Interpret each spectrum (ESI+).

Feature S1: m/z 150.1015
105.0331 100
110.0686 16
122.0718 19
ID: Ion formula probably C8H12N3+. This scan alone may not settle the call. Eluted at 443 s.

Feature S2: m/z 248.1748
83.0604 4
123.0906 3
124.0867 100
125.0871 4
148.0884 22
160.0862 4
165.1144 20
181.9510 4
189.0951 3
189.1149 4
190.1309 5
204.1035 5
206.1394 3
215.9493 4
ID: Ranked ion formulas (unconfirmed): C14H22N3O+, score 0.55. The first would be C14H21N3O as [M+H]+. Eluted at 559 s.

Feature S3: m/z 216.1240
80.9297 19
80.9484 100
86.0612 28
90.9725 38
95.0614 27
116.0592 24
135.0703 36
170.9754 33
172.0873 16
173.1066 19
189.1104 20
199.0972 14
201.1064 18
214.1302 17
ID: Precursor loses NH3 to 199.0972. Small ions: 95.0614 C5H7N2+, 86.0612 C4H8NO+. Eluted at 564 s.

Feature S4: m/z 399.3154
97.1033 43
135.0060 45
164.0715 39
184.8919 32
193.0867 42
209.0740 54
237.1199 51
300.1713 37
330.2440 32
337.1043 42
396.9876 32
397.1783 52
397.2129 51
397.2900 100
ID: Unknown. Eluted at 569 s.

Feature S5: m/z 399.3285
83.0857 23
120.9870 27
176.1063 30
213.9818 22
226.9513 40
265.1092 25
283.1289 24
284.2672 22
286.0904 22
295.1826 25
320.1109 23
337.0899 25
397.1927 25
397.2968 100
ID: Small ions: 83.0857 C6H11+. Eluted at 603 s.

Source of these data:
Source: Homo sapiens
MS platform: impact
Run details: method: C18 reverse phase, ESI positive, Maxis Impact HD; clinical group: healthy; time: day 24; extract: ethanol-water (9:1); material: feces
Title: Malawi Legume Study
Keywords: Stool, metabolomics
